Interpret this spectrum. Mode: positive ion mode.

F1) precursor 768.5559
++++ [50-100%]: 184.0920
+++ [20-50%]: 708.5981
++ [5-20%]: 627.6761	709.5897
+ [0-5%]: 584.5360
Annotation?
Best ion formula, uncertain: C43H79NO8P+. A better scan would help confirm this. Much of the strong signal is not assigned to this ion. Observed at 1068 s.

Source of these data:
Instrument: LTQ Velos ETD
Run type: pooled QC
Method: LC-MS/MS lipidomics positive mode
Data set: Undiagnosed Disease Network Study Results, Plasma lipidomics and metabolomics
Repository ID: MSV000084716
